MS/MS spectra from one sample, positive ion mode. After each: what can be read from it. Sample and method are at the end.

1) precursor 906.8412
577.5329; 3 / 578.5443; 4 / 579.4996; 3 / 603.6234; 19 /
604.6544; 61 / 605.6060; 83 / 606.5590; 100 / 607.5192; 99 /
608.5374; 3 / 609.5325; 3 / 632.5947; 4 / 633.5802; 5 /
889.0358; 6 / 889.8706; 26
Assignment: Composition C57H110NO6+; not identified further. Likely class: Glycerolipids. What was isolated is the M+2 isotope of that ion. (p = 0.91). It comes off at 1712 s.

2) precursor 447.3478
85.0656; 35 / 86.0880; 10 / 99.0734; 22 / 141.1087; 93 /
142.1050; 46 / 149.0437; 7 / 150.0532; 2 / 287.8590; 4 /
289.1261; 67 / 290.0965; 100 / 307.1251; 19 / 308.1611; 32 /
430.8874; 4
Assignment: Ion formula probably C28H47O4+. Much of the strong signal is not assigned to this ion. It comes off at 2039 s.

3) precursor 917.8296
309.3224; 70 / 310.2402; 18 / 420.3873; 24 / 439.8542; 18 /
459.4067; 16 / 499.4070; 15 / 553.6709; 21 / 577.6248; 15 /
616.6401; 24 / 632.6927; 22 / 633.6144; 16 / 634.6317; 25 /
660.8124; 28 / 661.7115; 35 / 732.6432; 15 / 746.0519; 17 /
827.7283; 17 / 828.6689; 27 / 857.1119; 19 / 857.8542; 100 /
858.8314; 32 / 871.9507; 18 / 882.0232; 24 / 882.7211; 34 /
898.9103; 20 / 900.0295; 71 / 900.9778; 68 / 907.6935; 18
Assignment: Ion formula probably C57H109N2O6+. Another ion of the same compound would help confirm this. It comes off at 1682 s.

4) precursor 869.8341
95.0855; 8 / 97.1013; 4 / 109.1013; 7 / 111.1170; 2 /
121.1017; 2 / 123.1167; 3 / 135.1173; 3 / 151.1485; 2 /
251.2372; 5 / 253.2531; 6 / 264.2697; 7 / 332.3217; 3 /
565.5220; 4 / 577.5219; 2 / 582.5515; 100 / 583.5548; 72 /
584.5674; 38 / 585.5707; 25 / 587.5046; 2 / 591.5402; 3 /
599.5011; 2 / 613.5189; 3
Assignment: Fragments with one fitting formula: 109.1013 C8H13+, 95.0855 C7H11+. It comes off at 1691 s.

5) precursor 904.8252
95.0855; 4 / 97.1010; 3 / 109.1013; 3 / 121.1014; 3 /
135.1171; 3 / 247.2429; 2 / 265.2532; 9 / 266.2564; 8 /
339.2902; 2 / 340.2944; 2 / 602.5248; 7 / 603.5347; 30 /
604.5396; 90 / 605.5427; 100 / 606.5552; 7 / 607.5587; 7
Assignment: Composition C57H108NO6+; not identified further. What was isolated is the M+2 isotope of that ion. It comes off at 1681 s.

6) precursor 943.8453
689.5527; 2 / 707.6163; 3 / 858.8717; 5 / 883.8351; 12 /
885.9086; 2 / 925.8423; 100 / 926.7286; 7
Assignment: Ion formula probably C59H111N2O6+. Another ion of the same compound would help confirm this. It comes off at 1687 s.

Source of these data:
Organism: Homo sapiens
Acquired on: LTQ Velos ETD
Run details: method: lipidomics LC-MS/MS positive mode; material: cerebrospinal fluid; clinical group: reference population (no known metabolic disease)
Title: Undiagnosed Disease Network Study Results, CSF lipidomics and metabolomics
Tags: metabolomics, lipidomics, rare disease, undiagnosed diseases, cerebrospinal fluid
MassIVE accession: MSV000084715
